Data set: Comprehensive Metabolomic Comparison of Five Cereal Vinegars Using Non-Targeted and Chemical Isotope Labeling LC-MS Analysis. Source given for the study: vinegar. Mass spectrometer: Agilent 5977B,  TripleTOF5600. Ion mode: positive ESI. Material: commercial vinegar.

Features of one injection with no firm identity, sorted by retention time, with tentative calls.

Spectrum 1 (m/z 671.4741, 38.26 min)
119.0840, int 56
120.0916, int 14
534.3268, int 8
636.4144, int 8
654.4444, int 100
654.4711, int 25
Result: Tentative composition C40H64NO7+. What was isolated is the M+1 isotope of that ion.

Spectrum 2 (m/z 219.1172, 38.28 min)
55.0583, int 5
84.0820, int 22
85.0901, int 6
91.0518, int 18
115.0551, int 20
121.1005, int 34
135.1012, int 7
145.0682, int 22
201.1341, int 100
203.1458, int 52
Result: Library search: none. No confident formula. Fragments with one fitting formula: 115.0551 C9H7+, 84.0820 C5H10N+.

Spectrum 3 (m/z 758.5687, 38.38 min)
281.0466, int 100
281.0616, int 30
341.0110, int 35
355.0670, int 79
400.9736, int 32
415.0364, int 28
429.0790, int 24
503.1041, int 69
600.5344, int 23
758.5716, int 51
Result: Tentative composition C42H81NO8P+.

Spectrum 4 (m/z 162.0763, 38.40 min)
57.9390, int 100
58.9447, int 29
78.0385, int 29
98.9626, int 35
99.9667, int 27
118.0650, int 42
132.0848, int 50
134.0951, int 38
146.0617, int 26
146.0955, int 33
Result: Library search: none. No confident formula.

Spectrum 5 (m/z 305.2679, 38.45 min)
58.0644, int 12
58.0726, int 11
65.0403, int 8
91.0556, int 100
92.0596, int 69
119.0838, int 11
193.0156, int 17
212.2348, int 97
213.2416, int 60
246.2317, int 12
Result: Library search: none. No confident formula. Fragments with one fitting formula: 91.0556 C7H7+, 58.0644 C3H8N+.

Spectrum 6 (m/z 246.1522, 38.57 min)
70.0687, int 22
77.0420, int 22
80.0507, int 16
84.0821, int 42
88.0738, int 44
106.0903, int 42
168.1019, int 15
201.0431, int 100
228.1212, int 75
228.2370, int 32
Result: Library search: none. No confident formula. Fragments with one fitting formula: 84.0821 C5H10N+.

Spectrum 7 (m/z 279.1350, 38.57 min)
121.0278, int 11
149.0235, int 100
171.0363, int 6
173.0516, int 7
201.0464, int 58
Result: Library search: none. Formula candidates: C11H23N2O4S+ (74% of fragment height).

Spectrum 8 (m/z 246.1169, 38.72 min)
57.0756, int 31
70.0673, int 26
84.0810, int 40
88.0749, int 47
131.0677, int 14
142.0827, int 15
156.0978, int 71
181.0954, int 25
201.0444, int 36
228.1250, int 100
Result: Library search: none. No confident formula. Fragments with one fitting formula: 88.0749 C4H10NO+, 84.0810 C5H10N+.
